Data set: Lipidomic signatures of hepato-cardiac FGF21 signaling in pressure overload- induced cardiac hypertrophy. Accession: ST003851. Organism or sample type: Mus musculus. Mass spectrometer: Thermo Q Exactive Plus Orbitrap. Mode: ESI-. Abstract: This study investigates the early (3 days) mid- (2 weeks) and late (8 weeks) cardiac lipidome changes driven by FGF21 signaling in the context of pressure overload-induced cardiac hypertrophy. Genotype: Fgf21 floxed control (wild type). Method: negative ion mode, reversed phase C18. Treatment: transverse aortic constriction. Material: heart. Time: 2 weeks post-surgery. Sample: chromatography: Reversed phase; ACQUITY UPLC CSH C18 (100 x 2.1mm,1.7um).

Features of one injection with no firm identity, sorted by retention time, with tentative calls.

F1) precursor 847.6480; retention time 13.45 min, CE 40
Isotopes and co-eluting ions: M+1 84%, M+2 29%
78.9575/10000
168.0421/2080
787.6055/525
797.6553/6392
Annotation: Ion formula probably C47H93ClN2O6P-. Much of the strong signal is not assigned to this ion.

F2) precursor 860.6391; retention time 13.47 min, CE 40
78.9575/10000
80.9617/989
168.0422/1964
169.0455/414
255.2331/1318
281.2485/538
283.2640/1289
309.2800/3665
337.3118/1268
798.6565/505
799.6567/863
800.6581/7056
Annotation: Ion formula probably C47H91NO10P-. The spectrum may be mixed.

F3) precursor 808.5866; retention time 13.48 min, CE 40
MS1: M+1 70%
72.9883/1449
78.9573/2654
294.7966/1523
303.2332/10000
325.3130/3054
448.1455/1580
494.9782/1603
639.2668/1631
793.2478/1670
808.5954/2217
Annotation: Ion formula probably C46H83NO8P-.

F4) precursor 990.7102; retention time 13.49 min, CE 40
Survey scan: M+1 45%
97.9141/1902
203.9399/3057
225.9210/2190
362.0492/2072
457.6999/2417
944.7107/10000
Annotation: Ion formula probably C53H100NO15-. This scan alone may not settle the call.

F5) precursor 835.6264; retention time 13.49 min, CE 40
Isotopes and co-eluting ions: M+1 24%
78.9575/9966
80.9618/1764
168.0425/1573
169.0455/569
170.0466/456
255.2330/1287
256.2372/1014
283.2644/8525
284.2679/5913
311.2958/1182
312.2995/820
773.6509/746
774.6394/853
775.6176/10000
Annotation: Ion formula probably C45H89NO10P-. The selected precursor is its M+1 isotope peak.

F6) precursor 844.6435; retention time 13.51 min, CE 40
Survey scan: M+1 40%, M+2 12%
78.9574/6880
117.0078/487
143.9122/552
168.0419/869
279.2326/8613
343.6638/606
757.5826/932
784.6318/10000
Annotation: Ion formula probably C47H91NO9P-.

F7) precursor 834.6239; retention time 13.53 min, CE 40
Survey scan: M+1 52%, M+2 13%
78.9575/7256
80.9618/802
168.0422/1613 C4H11NO4P-
255.2334/2710 C16H31O2-
283.2641/10000 C18H35O2-
311.2959/1769 C20H39O2-
773.6441/454
774.6155/7388
Annotation: Likely the lipid PC 36:0 (C44H88NO8P, [M+HCOO]-). Confidence 0.83.

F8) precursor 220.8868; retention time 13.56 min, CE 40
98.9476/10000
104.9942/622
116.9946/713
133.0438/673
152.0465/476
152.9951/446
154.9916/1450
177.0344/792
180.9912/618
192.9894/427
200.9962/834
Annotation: Reads as inorganic or metal-containing ion. This scan alone may not settle the call. Confidence 0.78. The spectrum may be mixed.

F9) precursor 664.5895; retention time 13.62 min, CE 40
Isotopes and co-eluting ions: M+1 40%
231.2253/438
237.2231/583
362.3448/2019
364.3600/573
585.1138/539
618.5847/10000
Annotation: Composition C41H78NO5-; not identified further. This scan alone may not settle the call.

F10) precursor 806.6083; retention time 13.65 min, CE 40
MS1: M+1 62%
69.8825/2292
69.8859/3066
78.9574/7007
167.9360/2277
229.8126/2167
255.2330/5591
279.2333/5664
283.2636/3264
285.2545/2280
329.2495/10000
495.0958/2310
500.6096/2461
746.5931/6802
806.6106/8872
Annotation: Ion formula probably C47H85NO7P-. This scan alone may not settle the call.

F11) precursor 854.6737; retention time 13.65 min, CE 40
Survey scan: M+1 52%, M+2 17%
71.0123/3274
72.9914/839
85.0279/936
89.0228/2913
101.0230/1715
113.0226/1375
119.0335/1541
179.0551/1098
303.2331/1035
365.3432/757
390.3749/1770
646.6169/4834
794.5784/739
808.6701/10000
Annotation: Composition C49H92NO10-; not identified further.

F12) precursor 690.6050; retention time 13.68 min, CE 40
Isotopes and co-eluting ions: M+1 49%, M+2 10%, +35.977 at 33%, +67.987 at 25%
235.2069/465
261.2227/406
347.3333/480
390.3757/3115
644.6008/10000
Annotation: Composition C43H80NO5-; not identified further.

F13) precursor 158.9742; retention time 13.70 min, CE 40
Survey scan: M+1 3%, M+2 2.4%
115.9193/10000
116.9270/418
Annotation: Reads as inorganic or metal-containing ion. Confidence 0.80.

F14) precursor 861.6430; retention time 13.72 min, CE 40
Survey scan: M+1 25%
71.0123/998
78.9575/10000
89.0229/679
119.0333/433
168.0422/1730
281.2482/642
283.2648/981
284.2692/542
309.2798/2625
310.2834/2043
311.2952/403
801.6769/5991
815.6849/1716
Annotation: Composition C47H91NO10P-; not identified further. The selected precursor is its M+1 isotope peak.

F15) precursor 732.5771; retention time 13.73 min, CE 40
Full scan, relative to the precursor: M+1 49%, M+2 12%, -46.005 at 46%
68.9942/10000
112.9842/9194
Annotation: Ion formula probably C42H79NNaO7-. Another ion of the same compound would help confirm this. Much of the strong signal is not assigned to this ion.

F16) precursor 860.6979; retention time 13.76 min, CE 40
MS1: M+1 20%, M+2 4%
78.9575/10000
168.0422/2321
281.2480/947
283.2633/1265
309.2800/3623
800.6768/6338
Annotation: Ion formula probably C48H96N2O8P-. The selected precursor is its M+1 isotope peak. Confidence 0.83.

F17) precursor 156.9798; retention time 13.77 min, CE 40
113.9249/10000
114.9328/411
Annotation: Reads as inorganic or metal-containing ion. Confidence 0.80.

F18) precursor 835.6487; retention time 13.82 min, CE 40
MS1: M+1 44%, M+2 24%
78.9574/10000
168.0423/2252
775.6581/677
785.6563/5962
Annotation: Ion formula probably C46H93ClN2O6P-. Much of the strong signal is not assigned to this ion.

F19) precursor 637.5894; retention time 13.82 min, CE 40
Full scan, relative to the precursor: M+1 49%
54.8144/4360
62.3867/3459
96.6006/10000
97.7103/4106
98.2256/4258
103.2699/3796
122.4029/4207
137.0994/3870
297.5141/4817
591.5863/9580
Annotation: Composition C39H77N2O4-; not identified further. This scan alone may not settle the call. Much of the strong signal is not assigned to this ion.

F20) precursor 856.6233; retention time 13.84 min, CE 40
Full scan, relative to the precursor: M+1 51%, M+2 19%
78.9574/3311
86.8824/638
114.0649/553
140.0094/601
254.2928/528
276.0270/531 C9H11NO7P-
283.2435/1973 C21H31-
327.2331/10000 C22H31O2-
453.4993/565
528.3810/860 C29H55NO5P-
546.3905/1667
604.6158/620
706.4677/624
856.6238/4946 C51H87NO7P- precursor
Annotation: A weak lead: PE O-46:8, C51H88NO7P, [M-H]-. Confidence 0.58.

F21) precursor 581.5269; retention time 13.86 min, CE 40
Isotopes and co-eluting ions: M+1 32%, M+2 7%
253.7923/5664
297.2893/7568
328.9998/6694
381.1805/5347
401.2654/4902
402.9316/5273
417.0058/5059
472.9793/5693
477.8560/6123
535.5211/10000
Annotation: Ion formula probably C35H69N2O4-. Much of the strong signal is not assigned to this ion.

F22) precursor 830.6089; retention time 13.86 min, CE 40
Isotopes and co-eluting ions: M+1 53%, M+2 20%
59.0121/571
78.9575/4353
115.9193/450
140.0107/771 C2H7NO4P-
196.0373/539 C5H11NO5P-
279.2333/613 C18H31O2-
283.2428/2891 C21H31-
323.3327/698
327.2335/10000 C22H31O2-
502.3676/577 C27H53NO5P-
520.3760/2391 C27H55NO6P-
702.0546/461
770.5709/714
830.6090/4473 C49H85NO7P- precursor
Annotation: A weak lead: PE O-44:7, C49H86NO7P, [M-H]-. Confidence 0.50.

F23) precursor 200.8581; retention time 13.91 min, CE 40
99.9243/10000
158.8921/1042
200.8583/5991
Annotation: Reads as inorganic or metal-containing ion. Confidence 0.80.

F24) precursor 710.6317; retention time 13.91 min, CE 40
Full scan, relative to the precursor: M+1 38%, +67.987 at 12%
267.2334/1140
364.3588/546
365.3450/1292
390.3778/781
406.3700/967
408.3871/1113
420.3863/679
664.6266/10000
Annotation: Composition C43H84NO6-; not identified further.

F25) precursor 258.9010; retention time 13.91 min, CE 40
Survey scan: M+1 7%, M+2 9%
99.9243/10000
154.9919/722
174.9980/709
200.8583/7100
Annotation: Reads as inorganic or metal-containing ion. Confidence 0.80.

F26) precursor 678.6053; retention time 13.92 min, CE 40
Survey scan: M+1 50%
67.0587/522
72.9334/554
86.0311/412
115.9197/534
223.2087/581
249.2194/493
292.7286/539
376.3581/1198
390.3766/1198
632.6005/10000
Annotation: Composition C42H80NO5-; not identified further. This scan alone may not settle the call.

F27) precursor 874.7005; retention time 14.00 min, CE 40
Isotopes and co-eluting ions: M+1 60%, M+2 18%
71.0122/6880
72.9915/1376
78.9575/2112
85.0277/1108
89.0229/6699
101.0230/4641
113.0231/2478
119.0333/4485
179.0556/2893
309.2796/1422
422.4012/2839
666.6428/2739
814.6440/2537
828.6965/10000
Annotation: Composition C49H96NO11-; not identified further.

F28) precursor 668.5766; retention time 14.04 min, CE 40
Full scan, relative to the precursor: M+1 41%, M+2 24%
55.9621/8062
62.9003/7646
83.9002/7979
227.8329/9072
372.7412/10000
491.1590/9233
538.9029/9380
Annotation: Reads as inorganic or metal-containing ion. Confidence 0.65.

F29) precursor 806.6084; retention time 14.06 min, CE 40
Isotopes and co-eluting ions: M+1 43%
78.9575/2012
97.9075/563
115.9193/714
184.2286/486
303.2328/10000 C20H31O2-
310.8673/538
311.9503/502
485.1760/572
520.3767/1227 C27H55NO6P-
526.2258/537
710.2262/677
806.6093/4355 C47H85NO7P- precursor
Annotation: Likely formula C47H86NO7P ([M-H]-, ion C47H85NO7P-). Class: Glycerophospholipids. This scan alone may not settle the call. Confidence 0.78.
